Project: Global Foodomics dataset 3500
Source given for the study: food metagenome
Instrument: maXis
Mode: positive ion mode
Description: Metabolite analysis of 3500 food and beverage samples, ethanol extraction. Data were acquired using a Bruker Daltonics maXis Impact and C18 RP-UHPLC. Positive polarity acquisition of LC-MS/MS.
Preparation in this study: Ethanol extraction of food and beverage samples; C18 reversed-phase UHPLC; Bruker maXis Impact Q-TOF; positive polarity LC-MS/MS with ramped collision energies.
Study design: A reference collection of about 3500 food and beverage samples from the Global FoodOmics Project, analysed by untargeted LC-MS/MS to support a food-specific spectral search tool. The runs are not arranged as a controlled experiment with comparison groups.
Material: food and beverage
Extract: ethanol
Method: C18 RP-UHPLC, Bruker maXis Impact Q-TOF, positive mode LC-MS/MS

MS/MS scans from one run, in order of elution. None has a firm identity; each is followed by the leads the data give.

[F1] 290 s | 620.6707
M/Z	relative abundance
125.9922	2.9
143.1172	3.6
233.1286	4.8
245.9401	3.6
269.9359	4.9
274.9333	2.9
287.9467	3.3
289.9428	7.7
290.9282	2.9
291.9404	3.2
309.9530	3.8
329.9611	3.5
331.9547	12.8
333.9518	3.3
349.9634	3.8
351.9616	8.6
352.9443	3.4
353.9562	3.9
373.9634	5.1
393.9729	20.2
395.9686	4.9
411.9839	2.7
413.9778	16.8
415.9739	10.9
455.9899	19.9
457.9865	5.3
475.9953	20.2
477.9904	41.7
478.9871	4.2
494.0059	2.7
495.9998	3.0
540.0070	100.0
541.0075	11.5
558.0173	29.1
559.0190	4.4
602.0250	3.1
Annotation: Reads as inorganic or metal-containing ion. Estimated probability 0.80.

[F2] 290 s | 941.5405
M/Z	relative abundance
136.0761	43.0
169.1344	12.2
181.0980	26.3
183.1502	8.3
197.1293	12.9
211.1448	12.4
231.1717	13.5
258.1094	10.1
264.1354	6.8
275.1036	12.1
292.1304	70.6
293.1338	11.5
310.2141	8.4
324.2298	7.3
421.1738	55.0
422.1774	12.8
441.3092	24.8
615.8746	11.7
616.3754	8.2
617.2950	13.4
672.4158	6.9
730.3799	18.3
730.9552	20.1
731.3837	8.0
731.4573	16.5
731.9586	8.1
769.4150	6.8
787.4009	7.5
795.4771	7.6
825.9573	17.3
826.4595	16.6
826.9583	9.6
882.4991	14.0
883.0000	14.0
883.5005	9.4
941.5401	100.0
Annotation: Small ions: 169.1344 C9H17N2O+, 136.0761 C8H10NO+. Commonly read as 136.0761 (tyrosine immonium), though other structures fit. No confident formula. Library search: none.

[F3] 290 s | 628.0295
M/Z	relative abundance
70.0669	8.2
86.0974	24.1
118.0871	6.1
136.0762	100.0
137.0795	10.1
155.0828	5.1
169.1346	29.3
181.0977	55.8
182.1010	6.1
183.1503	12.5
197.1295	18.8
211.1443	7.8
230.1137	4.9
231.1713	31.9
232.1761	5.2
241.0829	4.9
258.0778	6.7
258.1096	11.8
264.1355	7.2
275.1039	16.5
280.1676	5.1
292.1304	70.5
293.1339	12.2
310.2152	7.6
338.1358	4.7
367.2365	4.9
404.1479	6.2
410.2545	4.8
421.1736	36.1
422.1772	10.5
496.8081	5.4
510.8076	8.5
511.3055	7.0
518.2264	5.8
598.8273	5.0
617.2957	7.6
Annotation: Small ions: 169.1346 C9H17N2O+, 136.0762 C8H10NO+, 118.0871 C5H12NO2+, 86.0974 C5H12N+. Commonly read as 136.0762 (tyrosine immonium), 86.0974 (leucine or isoleucine immonium), though other structures fit. No confident formula. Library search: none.

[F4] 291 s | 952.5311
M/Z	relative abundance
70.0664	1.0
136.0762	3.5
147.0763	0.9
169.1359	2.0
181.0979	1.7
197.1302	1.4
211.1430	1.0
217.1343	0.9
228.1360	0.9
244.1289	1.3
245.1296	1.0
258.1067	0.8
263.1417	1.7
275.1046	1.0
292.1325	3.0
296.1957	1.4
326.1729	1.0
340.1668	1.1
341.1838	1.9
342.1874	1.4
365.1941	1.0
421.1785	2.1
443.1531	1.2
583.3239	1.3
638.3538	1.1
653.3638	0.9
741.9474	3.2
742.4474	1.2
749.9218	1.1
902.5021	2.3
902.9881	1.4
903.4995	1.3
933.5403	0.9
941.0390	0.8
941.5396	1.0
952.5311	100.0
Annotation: Small ions: 147.0763 C5H11N2O3+, 136.0762 C8H10NO+. Commonly read as 136.0762 (tyrosine immonium), though other structures fit. No confident formula. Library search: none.

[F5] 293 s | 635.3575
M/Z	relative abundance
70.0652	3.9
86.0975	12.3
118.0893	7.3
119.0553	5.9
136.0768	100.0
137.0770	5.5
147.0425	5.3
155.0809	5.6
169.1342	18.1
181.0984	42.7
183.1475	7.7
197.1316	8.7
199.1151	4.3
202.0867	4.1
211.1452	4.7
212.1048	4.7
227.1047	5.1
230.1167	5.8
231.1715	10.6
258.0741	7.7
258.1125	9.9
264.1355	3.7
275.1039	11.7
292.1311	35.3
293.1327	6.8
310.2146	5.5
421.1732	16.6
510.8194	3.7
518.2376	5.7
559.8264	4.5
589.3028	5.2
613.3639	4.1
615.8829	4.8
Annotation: Small ions: 169.1342 C9H17N2O+, 136.0768 C8H10NO+, 86.0975 C5H12N+. Commonly read as 136.0768 (tyrosine immonium), though other structures fit. No confident formula. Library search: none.

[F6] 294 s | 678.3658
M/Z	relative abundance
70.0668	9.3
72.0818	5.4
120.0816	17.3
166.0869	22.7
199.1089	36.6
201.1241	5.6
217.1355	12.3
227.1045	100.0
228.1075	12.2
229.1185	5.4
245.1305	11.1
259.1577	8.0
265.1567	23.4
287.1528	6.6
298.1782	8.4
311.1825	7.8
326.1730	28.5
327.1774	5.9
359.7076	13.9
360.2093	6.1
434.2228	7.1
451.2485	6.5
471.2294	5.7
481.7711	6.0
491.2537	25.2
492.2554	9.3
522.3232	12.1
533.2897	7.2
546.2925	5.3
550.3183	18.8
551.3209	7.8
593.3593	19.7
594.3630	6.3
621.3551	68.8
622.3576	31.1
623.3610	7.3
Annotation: Small ions: 120.0816 C8H10N+, 72.0818 C4H10N+. Commonly read as 120.0816 (phenylalanine immonium), though other structures fit. No confident formula. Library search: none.

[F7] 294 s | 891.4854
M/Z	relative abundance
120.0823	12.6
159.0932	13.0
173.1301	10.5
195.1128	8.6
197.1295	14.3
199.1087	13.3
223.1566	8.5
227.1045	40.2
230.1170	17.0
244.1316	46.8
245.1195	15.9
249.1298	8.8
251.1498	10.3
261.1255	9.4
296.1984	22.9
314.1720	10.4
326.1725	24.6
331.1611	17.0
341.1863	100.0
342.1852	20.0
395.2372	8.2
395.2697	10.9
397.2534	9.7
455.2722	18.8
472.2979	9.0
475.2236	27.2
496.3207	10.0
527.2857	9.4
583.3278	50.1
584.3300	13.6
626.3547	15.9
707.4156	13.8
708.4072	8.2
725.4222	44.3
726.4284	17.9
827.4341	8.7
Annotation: No confident formula. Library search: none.

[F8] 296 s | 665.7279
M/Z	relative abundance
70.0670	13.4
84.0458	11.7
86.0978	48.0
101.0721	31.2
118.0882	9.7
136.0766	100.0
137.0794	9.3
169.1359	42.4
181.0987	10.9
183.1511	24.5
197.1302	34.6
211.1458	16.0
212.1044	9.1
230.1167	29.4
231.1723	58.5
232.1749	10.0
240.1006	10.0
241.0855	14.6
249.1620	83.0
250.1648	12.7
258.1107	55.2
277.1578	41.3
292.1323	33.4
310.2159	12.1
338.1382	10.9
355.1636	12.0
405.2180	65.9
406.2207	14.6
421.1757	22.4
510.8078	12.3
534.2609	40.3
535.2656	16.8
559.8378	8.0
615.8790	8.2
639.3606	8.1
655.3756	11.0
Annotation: Small ions: 136.0766 C8H10NO+, 101.0721 C4H9N2O+. Commonly read as 136.0766 (tyrosine immonium), though other structures fit. No confident formula. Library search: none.

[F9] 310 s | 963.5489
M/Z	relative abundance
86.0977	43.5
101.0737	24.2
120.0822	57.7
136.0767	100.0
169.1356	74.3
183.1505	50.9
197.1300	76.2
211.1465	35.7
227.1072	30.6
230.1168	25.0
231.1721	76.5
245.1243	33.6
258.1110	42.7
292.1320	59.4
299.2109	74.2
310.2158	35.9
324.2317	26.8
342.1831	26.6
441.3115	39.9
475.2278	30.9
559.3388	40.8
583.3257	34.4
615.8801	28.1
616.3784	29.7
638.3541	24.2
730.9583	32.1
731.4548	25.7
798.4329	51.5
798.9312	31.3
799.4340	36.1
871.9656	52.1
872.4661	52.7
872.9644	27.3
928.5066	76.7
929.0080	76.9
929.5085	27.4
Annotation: Small ions: 136.0767 C8H10NO+. Commonly read as 136.0767 (tyrosine immonium), though other structures fit. No confident formula. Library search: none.

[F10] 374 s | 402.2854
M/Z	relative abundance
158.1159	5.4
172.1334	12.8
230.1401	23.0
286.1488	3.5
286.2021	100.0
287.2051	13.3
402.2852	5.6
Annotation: [M+H]+ of C21H39NO6; best candidate, uncertain: butyl 3-[bis(3-butoxy-3-oxopropyl)amino]propanoate, CCCCOC(=O)CCN(CCC(=O)OCCCC)CCC(=O)OCCCC. Estimated probability 0.54.
Peak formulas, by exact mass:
  172.1334 = C9H18NO2+
  230.1401 = C11H20NO4+
  286.2021 = C15H28NO4+
  402.2852 = C21H40NO6+ precursor
Possible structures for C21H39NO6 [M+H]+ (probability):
  butyl 3-[bis(3-butoxy-3-oxopropyl)amino]propanoate, CCCCOC(=O)CCN(CCC(=O)OCCCC)CCC(=O)OCCCC (0.54)
  CC(C)COC(=O)CCN(CCC(=O)OCC(C)C)CCC(=O)OCC(C)C (0.09)
  something else (0.37)

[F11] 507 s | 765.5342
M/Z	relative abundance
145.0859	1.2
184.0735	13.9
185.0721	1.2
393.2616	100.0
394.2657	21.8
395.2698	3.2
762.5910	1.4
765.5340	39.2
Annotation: Tentatively CCCCCCCCCCCCCCOCCOCCOCCOCCOCCOCCOCCOCCOCCOCCOCCOCCO or a related isomer (C38H78O13, [M+Na]+). Another ion of the same compound would help confirm this. Estimated probability 0.54.
Peak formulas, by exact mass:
  184.0735 = C9H12O4+•
  765.5340 = C38H78NaO13+ precursor

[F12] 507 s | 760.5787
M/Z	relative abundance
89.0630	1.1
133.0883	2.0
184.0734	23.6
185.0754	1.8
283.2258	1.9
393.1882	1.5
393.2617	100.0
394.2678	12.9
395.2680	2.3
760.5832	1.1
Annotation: Best ion formula, uncertain: C42H81NO8P+. The selected precursor is its M+2 isotope peak.

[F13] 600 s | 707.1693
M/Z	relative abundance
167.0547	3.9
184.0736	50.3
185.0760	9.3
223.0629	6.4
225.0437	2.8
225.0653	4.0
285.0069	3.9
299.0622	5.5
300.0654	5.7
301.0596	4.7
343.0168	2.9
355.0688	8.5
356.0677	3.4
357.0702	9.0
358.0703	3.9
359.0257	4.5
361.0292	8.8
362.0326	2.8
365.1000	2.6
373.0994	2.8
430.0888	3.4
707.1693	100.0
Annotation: Reads as siloxane background ion. A better scan would help confirm this. Estimated probability 0.93.

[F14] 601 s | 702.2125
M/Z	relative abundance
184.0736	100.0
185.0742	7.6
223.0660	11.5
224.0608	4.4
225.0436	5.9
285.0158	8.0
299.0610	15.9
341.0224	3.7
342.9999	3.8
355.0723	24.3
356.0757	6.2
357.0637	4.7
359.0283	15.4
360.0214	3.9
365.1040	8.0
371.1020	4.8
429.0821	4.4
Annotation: Reads as siloxane background ion. Estimated probability 0.95.

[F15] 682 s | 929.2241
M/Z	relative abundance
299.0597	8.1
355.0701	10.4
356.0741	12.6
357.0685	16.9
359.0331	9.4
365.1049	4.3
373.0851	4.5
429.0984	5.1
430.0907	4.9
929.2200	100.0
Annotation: Reads as siloxane background ion. Estimated probability 0.95.

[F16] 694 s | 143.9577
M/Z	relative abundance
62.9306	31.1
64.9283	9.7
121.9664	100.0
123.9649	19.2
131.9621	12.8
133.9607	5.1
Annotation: Reads as inorganic or metal-containing ion. Estimated probability 0.80.
